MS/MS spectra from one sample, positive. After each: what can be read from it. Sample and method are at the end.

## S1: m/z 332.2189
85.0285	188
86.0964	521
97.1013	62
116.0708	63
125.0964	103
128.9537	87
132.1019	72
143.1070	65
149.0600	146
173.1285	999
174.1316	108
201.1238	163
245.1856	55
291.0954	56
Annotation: Tentatively Ser-Ile-Leu, CCC(C)C(NC(=O)C(N)CO)C(=O)NC(CC(C)C)C(=O)O or a related isomer (C15H29N3O5, [M+H]+). Class: Carboxylic acids and derivatives. Retention 2.5 min.
Structure candidates for C15H29N3O5 [M+H]+, most likely first: Ser-Ile-Ile, CCC(C)C(NC(=O)C(NC(=O)C(N)CO)C(C)CC)C(=O)O 16%; Ser-Ile-Leu, CCC(C)C(NC(=O)C(N)CO)C(=O)NC(CC(C)C)C(=O)O 10%; Ser-Leu-Leu, CC(C)CC(NC(=O)C(CC(C)C)NC(=O)C(N)CO)C(=O)O 4%; Ser-Leu-Ile, CCC(C)C(NC(=O)C(CC(C)C)NC(=O)C(N)CO)C(=O)O 4%; not listed 66%
Assigned peaks: 245.1856: C12H25N2O3+ (loss of C3H5NO2); 201.1238: C9H17N2O3+; 173.1285: C8H17N2O2+; 149.0600: C9H9O2+; 143.1070: C8H15O2+; 132.1019: C6H14NO2+; 125.0964: C8H13O+; 116.0708: C5H10NO2+; 97.1013: C7H13+; 86.0964: C5H12N+; 85.0285: C4H5O2+

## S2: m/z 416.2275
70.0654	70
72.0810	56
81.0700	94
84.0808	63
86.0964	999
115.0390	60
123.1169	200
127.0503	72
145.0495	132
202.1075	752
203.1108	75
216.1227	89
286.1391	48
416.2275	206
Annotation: Ion C20H34NO8+, likely [M+H]+ of C20H33NO8; structure open. A better scan would help confirm this. Retention 2.6 min.
Assigned peaks: 416.2275: C20H34NO8+ precursor; 216.1227: C10H18NO4+; 202.1075: C9H16NO4+; 145.0495: C6H9O4+; 123.1169: C9H15+; 115.0390: C5H7O3+; 86.0964: C5H12N+; 84.0808: C5H10N+; 81.0700: C6H9+; 72.0810: C4H10N+; 70.0654: C4H8N+

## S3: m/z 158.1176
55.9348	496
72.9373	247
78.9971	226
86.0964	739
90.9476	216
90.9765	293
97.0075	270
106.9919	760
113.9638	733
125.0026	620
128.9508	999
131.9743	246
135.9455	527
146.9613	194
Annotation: Ion formula C8H16NO2+; adduct and structure open. A better scan would help confirm this. Some main peaks are unassigned, so the spectrum may be mixed. Retention 2.6 min.

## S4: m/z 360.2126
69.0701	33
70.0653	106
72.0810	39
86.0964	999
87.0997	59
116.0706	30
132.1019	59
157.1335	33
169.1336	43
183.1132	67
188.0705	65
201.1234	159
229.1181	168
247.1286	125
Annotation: Tentatively Leu-Asp-Ile, CCC(C)C(NC(=O)C(CC(=O)O)NC(=O)C(N)CC(C)C)C(=O)O or a related isomer (C16H29N3O6, [M+H]+). Retention 2.6 min.
Structure candidates for C16H29N3O6 [M+H]+, most likely first: Ile-Asp-Ile, CCC(C)C(N)C(=O)NC(CC(=O)O)C(=O)NC(C(=O)O)C(C)CC 13%; Leu-Asp-Ile, CCC(C)C(NC(=O)C(CC(=O)O)NC(=O)C(N)CC(C)C)C(=O)O 8%; Ile-Asp-Leu, CCC(C)C(N)C(=O)NC(CC(=O)O)C(=O)NC(CC(C)C)C(=O)O 6%; Leu-Asp-Leu, CC(C)CC(N)C(=O)NC(CC(=O)O)C(=O)NC(CC(C)C)C(=O)O 6%; not listed 67%
Assigned peaks: 247.1286: C10H19N2O5+; 229.1181: C10H17N2O4+; 201.1234: C9H17N2O3+; 188.0705: C11H10NO2+; 183.1132: C9H15N2O2+; 169.1336: C9H17N2O+; 132.1019: C6H14NO2+; 86.0964: C5H12N+; 70.0653: C4H8N+

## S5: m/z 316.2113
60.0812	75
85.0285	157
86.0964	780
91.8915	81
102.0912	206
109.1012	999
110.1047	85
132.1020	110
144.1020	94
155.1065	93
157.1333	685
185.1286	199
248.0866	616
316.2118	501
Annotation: Tentatively the lipid CAR 9:1;O (C16H29NO5, [M+H]+). A better scan would help confirm this. Retention 2.6 min.
Assigned peaks: 316.2118: C16H30NO5+ precursor; 155.1065: C9H15O2+; 144.1020: C7H14NO2+; 132.1020: C6H14NO2+; 109.1012: C8H13+; 102.0912: C5H12NO+; 86.0964: C5H12N+; 85.0285: C4H5O2+; 60.0812: C3H10N+

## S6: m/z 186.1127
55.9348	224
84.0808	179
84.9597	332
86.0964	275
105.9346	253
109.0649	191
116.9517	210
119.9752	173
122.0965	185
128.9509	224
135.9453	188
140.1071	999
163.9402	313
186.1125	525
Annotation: Ion C9H16NO3+, likely [M+H]+ of C9H15NO3; structure open. Retention 2.6 min.

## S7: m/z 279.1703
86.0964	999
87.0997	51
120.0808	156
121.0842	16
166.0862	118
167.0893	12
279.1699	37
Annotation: Tentatively H-Leu-Phe-OH, CC(C)CC(N)C(=O)NC(Cc1ccccc1)C(=O)O or a related isomer (C15H22N2O3, [M+H]+). Class: Carboxylic acids and derivatives. Retention 2.6 min.
Structure candidates for C15H22N2O3 [M+H]+, most likely first: H-Leu-Phe-OH, CC(C)CC(N)C(=O)NC(Cc1ccccc1)C(=O)O 52%; H-Ile-Phe, CCC(C)C(N)C(=O)NC(Cc1ccccc1)C(=O)O 6%; not listed 42%
Assigned peaks: 279.1699: C15H23N2O3+ precursor; 166.0862: C9H12NO2+; 120.0808: C8H10N+; 86.0964: C5H12N+

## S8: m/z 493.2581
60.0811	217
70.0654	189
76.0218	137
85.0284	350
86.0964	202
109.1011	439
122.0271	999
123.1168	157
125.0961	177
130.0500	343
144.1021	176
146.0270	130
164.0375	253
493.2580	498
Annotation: Low-mass fragments fit 144.1021 C7H14NO2+, 130.0500 C5H8NO3+, 125.0961 C8H13O+, 123.1168 C9H15+, 109.1011 C8H13+, 86.0964 C5H12N+, 85.0284 C4H5O2+, 70.0654 C4H8N+, 60.0811 C3H10N+. Possible markers: 86.0964 (leucine or isoleucine immonium), 85.0284 (the acylcarnitine marker), 70.0654 (proline immonium). Ranked ion formulas (unconfirmed): C22H41N2O8S+, score 0.17. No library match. Retention 2.6 min.

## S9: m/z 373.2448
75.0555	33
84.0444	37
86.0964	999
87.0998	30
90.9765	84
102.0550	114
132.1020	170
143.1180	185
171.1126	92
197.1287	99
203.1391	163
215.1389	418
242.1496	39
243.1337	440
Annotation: Ion C17H33N4O5+, likely [M+H]+ of C17H32N4O5; structure open. A better scan would help confirm this. Retention 2.7 min.
Assigned peaks: 243.1337: C11H19N2O4+; 215.1389: C10H19N2O3+; 203.1391: C9H19N2O3+; 197.1287: C10H17N2O2+; 171.1126: C8H15N2O2+; 143.1180: C7H15N2O+; 132.1020: C6H14NO2+; 102.0550: C4H8NO2+; 86.0964: C5H12N+

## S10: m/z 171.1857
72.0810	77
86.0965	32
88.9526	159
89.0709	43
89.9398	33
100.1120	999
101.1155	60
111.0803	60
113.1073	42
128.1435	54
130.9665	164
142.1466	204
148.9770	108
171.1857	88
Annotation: Ion C10H23N2+, likely [M+H]+ of C10H22N2; structure open. Retention 2.7 min.
Structure candidates for C10H22N2 [M+H]+, most likely first: N,N,N',N'-tetraethylethene-1,2-diamine, CCN(C=CN(CC)CC)CC 17%; not listed 83%
Assigned peaks: 171.1857: C10H23N2+ precursor; 128.1435: C8H18N+ (loss of C2H5N); 113.1073: C6H13N2+ (loss of C4H10); 100.1120: C6H14N+ (loss of C4H9N); 72.0810: C4H10N+ (loss of C6H13N)

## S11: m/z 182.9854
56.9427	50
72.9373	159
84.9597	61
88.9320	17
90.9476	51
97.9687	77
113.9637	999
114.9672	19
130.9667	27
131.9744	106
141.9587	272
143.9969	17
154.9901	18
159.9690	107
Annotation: Reads as inorganic or metal-containing ion. Retention 2.7 min.

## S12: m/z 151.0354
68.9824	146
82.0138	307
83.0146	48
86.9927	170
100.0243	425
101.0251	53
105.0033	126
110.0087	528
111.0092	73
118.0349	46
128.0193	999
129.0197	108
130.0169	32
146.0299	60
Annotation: Reads as magnesium adduct ion (MgC5H7N2O2+). Retention 2.7 min.

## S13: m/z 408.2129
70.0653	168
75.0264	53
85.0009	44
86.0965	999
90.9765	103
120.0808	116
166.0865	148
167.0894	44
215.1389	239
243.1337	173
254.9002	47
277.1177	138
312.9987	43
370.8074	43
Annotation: Tentatively Ile-Glu-Phe, CCC(C)C(N)C(=O)NC(CCC(=O)O)C(=O)NC(Cc1ccccc1)C(=O)O or a related isomer (C20H29N3O6, [M+H]+). Retention 2.7 min.
Structure candidates for C20H29N3O6 [M+H]+, most likely first: Ile-Glu-Phe, CCC(C)C(N)C(=O)NC(CCC(=O)O)C(=O)NC(Cc1ccccc1)C(=O)O 34%; Leu-Glu-Phe, CC(C)CC(N)C(=O)NC(CCC(=O)O)C(=O)NC(Cc1ccccc1)C(=O)O 9%; Glu-Ile-Phe, CCC(C)C(NC(=O)C(N)CCC(=O)O)C(=O)NC(Cc1ccccc1)C(=O)O 4%; not listed 53%
Assigned peaks: 277.1177: C14H17N2O4+; 243.1337: C11H19N2O4+; 215.1389: C10H19N2O3+; 166.0865: C9H12NO2+; 120.0808: C8H10N+; 86.0965: C5H12N+; 70.0653: C4H8N+

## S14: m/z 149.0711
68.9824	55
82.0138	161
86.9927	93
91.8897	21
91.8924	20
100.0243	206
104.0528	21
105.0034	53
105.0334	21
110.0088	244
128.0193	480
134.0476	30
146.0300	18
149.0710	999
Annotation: Best ion formula, uncertain: C8H9N2O+. This spectrum alone may not be enough to confirm it. Some main peaks are unassigned, so the spectrum may be mixed. Retention 2.7 min.

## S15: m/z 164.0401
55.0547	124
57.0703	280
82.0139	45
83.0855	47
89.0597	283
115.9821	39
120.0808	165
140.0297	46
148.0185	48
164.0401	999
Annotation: Formula: undetermined. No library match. Retention 2.8 min.

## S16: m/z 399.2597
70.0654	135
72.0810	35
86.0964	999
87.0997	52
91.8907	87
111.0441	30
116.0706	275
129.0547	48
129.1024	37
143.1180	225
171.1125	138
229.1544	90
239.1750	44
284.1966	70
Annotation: Tentatively Ile-Gly-Leu-Pro, CCC(C)C(N)C(=O)NCC(=O)NC(CC(C)C)C(=O)N1CCCC1C(=O)O or a related isomer (C19H34N4O5, [M+H]+). Retention 2.8 min.
Assigned peaks: 284.1966: C14H26N3O3+; 239.1750: C13H23N2O2+; 229.1544: C11H21N2O3+; 171.1125: C8H15N2O2+; 143.1180: C7H15N2O+; 129.0547: C6H9O3+; 116.0706: C5H10NO2+; 86.0964: C5H12N+; 70.0654: C4H8N+

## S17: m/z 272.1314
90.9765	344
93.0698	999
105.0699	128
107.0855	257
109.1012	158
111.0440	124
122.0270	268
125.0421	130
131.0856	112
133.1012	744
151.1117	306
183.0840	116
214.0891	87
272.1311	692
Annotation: Best ion formula, uncertain: C13H22NO3S+. Retention 2.8 min.
Assigned peaks: 272.1311: C13H22NO3S+ precursor; 214.0891: C10H16NO2S+ (loss of C3H6O); 183.0840: C10H15OS+ (loss of C3H7NO2); 151.1117: C10H15O+; 133.1012: C10H13+; 131.0856: C10H11+; 125.0421: C7H9S+; 122.0270: C3H8NO2S+; 111.0440: C6H7O2+; 109.1012: C8H13+; 107.0855: C8H11+; 105.0699: C8H9+; 93.0698: C7H9+

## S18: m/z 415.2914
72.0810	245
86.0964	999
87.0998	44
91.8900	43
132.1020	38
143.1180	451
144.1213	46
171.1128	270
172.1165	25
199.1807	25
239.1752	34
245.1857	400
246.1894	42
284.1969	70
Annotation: Tentatively CC(C)CC(NC(=O)C(CC(C)C)NC(=O)C(NC(=O)C(C)N)C(C)C)C(=O)O or a related isomer (C20H38N4O5, [M+H]+). Class: Polypeptides. Retention 2.8 min.
Assigned peaks: 284.1969: C14H26N3O3+; 245.1857: C12H25N2O3+; 171.1128: C8H15N2O2+; 143.1180: C7H15N2O+; 86.0964: C5H12N+; 72.0810: C4H10N+

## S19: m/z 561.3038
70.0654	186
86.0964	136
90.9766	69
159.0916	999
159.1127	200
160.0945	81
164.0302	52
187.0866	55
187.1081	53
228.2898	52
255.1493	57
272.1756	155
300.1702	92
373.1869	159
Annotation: Low-mass fragments fit 159.1127 C7H15N2O2+, 159.0916 C10H11N2+, 86.0964 C5H12N+, 70.0654 C4H8N+. Possible markers: 159.0916 (tryptophan immonium), 70.0654 (proline immonium). Formula: undetermined. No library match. Retention 2.8 min.

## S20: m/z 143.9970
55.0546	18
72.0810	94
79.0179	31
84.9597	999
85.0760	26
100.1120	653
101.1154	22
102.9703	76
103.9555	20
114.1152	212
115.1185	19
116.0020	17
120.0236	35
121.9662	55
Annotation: Reads as inorganic or metal-containing ion. A better scan would help confirm this. Retention 2.8 min.

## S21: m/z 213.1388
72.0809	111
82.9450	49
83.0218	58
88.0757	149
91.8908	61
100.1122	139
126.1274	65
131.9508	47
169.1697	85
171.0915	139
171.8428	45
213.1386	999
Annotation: Best ion formula, uncertain: C14H17N2+. A better scan would help confirm this. Retention 2.9 min.

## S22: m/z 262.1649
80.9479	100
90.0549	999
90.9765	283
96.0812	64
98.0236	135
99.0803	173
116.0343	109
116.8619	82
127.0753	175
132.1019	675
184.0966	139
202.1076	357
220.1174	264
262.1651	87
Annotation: [M+H]+ of C12H23NO5; best candidate, uncertain: CC(C)OC(=O)CCNC(=O)C(O)C(C)(C)CO. Retention 2.9 min.
Structure candidates for C12H23NO5 [M+H]+, most likely first: CC(C)OC(=O)CCNC(=O)C(O)C(C)(C)CO 54%; CCCOC(=O)CCNC(=O)C(O)C(C)(C)CO 5%; not listed 41%
Assigned peaks: 262.1651: C12H24NO5+ precursor; 220.1174: C9H18NO5+ (loss of C3H6); 202.1076: C9H16NO4+ (loss of C3H8O); 184.0966: C9H14NO3+ (loss of C3H10O2); 132.1019: C6H14NO2+; 127.0753: C7H11O2+; 116.0343: C4H6NO3+; 99.0803: C6H11O+; 98.0236: C4H4NO2+; 96.0812: C6H10N+; 90.0549: C3H8NO2+

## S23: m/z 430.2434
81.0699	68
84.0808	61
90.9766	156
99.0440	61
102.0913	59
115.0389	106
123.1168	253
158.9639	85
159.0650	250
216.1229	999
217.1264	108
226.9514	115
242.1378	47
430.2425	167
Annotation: Likely COC(=O)CCC(=O)OCCN1C(C)(C)CC(OC(=O)CCC(=O)OC)CC1(C)C (C21H35NO8, [M+H]+). Class: Carboxylic acids and derivatives. Retention 2.9 min.
Structure candidates for C21H35NO8 [M+H]+, most likely first: COC(=O)CCC(=O)OCCN1C(C)(C)CC(OC(=O)CCC(=O)OC)CC1(C)C 76%; not listed 24%
Assigned peaks: 430.2425: C21H36NO8+ precursor; 242.1378: C12H20NO4+; 216.1229: C10H18NO4+; 159.0650: C7H11O4+ (*CCOC(=O)CCC(=O)OC); 123.1168: C9H15+; 115.0389: C5H7O3+ (*C(=O)CCC(=O)OC); 102.0913: C5H12NO+; 99.0440: C5H7O2+; 84.0808: C5H10N+ tetrahydropyridinium (piperidine type); 81.0699: C6H9+

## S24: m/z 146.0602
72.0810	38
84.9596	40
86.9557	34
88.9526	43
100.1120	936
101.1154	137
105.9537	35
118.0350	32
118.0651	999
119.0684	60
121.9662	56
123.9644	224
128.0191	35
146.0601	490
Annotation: Ion formula C9H8NO+; adduct and structure open. Retention 2.9 min.

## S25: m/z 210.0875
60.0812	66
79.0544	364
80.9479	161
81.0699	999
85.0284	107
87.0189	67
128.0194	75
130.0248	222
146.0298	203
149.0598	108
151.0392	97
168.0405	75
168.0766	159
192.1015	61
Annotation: Precursor loses C2H2O to 168.0766. Ranked ion formulas (unconfirmed): C9H12N3O3+, score 0.80. Assuming C9H12N3O3+: peaks explained: 168.0766 C7H10N3O2+, 168.0405 C6H6N3O3+, 151.0392 C8H7O3+, 130.0248 C3H4N3O3+, 87.0189 C2H3N2O2+, 85.0284 C4H5O2+, 81.0699 C6H9+, 79.0544 C6H7+. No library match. Retention 2.9 min.

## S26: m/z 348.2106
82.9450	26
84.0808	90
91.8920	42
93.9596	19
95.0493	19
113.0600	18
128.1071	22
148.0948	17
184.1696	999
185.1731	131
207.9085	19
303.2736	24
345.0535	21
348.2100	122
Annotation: Low-mass fragments fit 84.0808 C5H10N+. Ranked ion formulas (unconfirmed): C19H30N3OS+, score 0.14. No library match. Retention 3.0 min.

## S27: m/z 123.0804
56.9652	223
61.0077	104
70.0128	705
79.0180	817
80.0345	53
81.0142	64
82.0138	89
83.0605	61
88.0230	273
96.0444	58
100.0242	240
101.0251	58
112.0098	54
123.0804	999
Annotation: Ion C8H11O+, likely [M+H]+ of C8H10O; structure open. Retention 3.0 min.

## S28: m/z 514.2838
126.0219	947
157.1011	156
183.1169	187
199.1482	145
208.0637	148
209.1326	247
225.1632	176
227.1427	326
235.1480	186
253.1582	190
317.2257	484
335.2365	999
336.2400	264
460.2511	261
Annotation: Tentatively 7-oxo-taurodeoxycholate, CC(CCC(=O)NCCS(=O)(=O)O)C1CCC2C3C(=O)CC4CC(O)CCC4(C)C3CC(O)C12C or a related isomer (C26H43NO7S, [M+H]+). Class: Steroids and steroid derivatives. Retention 3.0 min.
Structure candidates for C26H43NO7S [M+H]+, most likely first: 7-oxo-taurodeoxycholate, CC(CCC(=O)NCCS(=O)(=O)O)C1CCC2C3C(=O)CC4CC(O)CCC4(C)C3CC(O)C12C 47%; not listed 53%
Assigned peaks: 460.2511: C26H38NO4S+ (loss of 3 H2O); 335.2365: C24H31O+; 317.2257: C24H29+; 253.1582: C18H21O+; 235.1480: C18H19+; 227.1427: C16H19O+; 225.1632: C17H21+; 209.1326: C16H17+; 208.0637: C7H14NO4S+; 199.1482: C15H19+; 183.1169: C14H15+; 157.1011: C12H13+; 126.0219: C2H8NO3S+

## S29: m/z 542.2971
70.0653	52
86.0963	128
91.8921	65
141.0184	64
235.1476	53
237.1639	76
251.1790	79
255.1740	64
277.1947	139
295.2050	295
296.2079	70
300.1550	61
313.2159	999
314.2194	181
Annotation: Low-mass fragments fit 141.0184 C6H5O4+, 86.0963 C5H12N+, 70.0653 C4H8N+. Formula: undetermined. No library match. Retention 3.1 min.

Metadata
Organism or sample type: Mus sp.
Acquired on: Q Exactive
Material: small intestine lumen contents
Data set: Mice GI lumen contents
Tags: Metabolomics, Mice, Mice GI contents
